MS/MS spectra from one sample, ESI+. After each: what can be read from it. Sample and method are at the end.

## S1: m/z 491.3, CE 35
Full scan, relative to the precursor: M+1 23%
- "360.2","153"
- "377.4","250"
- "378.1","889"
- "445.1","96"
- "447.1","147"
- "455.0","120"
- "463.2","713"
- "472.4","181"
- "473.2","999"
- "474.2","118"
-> Ion formula probably C25H39N4O6+. The call may need more than this one scan. Retention 2490 s.

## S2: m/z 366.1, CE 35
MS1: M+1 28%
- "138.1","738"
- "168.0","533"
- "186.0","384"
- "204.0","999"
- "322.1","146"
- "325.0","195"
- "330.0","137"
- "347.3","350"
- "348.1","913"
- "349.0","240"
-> Ion formula probably C14H24NO10+. The call may need more than this one scan. Retention 2654 s.

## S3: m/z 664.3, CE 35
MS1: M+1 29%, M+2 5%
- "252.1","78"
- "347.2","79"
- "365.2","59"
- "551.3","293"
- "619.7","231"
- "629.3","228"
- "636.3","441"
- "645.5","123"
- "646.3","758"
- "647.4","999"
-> Ion formula probably C38H50NO9+. The call may need more than this one scan. Retention 2849 s.

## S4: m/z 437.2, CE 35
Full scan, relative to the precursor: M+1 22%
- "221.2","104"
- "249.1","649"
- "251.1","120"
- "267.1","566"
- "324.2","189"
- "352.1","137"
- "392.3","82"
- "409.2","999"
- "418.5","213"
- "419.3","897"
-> Ion formula probably C21H34NaO8+. The call may need more than this one scan. Retention 2866 s.

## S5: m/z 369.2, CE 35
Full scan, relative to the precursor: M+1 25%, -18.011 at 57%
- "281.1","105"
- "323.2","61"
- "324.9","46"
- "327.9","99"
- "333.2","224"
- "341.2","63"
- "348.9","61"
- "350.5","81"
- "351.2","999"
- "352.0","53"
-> Ion formula probably C24H33O3+. The call may need more than this one scan. Retention 3383 s.

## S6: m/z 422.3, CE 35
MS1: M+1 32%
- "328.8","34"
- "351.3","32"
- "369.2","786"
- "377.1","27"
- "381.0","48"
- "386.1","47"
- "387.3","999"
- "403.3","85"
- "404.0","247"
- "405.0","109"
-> Ion formula probably C24H40NO5+. The call may need more than this one scan. Retention 3386 s.

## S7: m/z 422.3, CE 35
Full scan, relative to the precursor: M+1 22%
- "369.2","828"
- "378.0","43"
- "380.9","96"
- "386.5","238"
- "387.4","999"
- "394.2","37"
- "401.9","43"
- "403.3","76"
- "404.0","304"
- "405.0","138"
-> Ion formula probably C24H40NO5+. The call may need more than this one scan. Retention 3394 s.

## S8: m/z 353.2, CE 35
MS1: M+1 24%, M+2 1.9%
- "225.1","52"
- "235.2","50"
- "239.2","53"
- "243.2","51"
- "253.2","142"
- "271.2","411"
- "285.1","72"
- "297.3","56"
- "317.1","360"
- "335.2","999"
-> Ion formula probably C24H33O2+. The call may need more than this one scan. Retention 3406 s.

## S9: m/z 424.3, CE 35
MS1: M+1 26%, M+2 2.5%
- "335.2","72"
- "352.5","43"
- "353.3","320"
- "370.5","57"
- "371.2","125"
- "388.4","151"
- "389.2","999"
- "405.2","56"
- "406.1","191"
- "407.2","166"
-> Ion formula probably C24H42NO5+. The call may need more than this one scan. Retention 3416 s.

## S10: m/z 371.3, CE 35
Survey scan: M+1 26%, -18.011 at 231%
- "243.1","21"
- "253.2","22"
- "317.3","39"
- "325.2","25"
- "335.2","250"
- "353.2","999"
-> Ion formula probably C24H35O3+. The call may need more than this one scan. Retention 3417 s.

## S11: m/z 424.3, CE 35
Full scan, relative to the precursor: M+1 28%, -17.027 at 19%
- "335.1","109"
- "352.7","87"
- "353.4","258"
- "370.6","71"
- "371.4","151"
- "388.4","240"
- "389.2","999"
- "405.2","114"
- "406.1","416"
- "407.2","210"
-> Ion formula probably C24H42NO5+. The call may need more than this one scan. Retention 3423 s.

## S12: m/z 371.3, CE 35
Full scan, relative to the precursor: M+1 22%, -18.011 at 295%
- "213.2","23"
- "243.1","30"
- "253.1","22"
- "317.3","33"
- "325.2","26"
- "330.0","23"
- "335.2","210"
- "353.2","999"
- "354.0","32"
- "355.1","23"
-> Ion formula probably C24H35O3+. The call may need more than this one scan. Retention 3424 s.

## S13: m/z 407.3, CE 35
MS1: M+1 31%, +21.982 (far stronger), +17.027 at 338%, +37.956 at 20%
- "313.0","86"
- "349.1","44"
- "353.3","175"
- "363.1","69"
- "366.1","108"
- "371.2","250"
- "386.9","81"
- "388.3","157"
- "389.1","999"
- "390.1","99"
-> Ion formula probably C24H39O5+. The call may need more than this one scan. Retention 3440 s.

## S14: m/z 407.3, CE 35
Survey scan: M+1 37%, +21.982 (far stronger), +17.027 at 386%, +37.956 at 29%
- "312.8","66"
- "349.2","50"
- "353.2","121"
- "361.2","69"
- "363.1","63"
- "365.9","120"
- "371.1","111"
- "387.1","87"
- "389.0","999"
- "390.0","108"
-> Ion formula probably C24H39O5+. The call may need more than this one scan. Retention 3455 s.

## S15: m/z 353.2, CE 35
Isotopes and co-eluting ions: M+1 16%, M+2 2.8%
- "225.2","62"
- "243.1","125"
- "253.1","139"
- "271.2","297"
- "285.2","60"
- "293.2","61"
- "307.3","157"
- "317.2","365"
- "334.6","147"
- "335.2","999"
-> Ion formula probably C24H33O2+. The call may need more than this one scan. Retention 3489 s.

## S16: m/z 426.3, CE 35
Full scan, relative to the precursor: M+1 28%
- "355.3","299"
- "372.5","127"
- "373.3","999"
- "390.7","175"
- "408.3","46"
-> Ion formula probably C24H44NO5+. The call may need more than this one scan. Retention 3516 s.

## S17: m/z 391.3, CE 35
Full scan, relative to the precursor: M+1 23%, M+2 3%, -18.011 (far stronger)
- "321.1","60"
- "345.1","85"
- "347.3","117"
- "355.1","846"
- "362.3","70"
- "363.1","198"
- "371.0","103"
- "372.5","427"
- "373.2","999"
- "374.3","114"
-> Ion formula probably C24H39O4+. The call may need more than this one scan. Retention 3519 s.

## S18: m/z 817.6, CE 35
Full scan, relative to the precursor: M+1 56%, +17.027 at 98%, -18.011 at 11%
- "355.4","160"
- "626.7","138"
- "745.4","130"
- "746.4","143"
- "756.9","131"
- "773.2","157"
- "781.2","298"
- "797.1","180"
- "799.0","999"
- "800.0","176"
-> Ion formula probably C48H81O10+. The call may need more than this one scan. Retention 3521 s.

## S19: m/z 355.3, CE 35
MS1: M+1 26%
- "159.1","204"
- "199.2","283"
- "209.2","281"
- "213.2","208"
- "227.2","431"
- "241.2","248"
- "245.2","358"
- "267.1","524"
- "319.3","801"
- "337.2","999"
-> Ion formula probably C24H35O2+. The call may need more than this one scan. Retention 3528 s.

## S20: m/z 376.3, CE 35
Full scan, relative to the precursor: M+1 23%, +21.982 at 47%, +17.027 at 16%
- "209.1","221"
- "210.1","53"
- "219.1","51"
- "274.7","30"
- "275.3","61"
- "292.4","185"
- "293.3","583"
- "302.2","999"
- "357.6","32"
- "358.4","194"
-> Ion formula probably C21H34N3O3+. The call may need more than this one scan. Retention 3532 s.

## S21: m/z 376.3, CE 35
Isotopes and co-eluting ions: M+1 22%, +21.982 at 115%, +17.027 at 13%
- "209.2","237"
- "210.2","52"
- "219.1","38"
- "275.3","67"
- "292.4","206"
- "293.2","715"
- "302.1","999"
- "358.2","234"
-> Ion formula probably C21H34N3O3+. The call may need more than this one scan. Retention 3543 s.

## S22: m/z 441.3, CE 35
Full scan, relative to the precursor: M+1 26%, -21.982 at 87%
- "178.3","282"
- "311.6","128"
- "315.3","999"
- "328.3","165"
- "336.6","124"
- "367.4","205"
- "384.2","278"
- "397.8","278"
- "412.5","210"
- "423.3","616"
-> Ion formula probably C26H42NaO4+. The call may need more than this one scan. Retention 3594 s.

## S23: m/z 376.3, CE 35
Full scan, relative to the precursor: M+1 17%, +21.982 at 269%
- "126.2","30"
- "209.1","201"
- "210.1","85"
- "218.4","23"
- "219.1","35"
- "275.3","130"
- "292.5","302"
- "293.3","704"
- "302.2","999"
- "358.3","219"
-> Ion formula probably C21H34N3O3+. The call may need more than this one scan. Retention 3612 s.
Ranked candidates for C21H33N3O3 [M+H]+: 32% CC(C)(C)C(=O)Nc1cc(NC(=O)C(C)(C)C)cc(NC(=O)C(C)(C)C)c1 | 7% CC(C)CC(=O)N1CCC(Oc2nc(C(C)C)nc3c2CCOCC3)CC1 | 3% N-[3,5-bis(2-methylbutanoylamino)phenyl]-2-methylbutanamide, CCC(C)C(=O)Nc1cc(NC(=O)C(C)CC)cc(NC(=O)C(C)CC)c1 | 58% other

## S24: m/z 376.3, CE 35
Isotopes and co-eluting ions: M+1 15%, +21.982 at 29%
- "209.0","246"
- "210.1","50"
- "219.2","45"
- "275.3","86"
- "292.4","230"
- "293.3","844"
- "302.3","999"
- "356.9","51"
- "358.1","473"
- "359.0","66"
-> Ion formula probably C21H34N3O3+. The call may need more than this one scan. Retention 3628 s.

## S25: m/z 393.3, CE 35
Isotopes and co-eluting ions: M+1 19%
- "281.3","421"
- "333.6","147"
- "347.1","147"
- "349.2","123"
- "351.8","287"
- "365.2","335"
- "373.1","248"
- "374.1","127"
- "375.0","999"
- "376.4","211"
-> Ion formula probably C22H42NaO4+. The call may need more than this one scan. Retention 3663 s.

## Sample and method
Species: Homo sapiens
Instrument: Thermo LTQ XL
This injection: fraction: gel slice 8; treatment: exercise on treadmill; material: sweat; method: gel loaded with 175ug_Peptide; chromatography: Reversed phase; Easy-Spray PepMap 50µm x 150µm, 100Å, 2µm
Data set: The in-gel proteomic characterization of exercise-induced sweat - (part III)
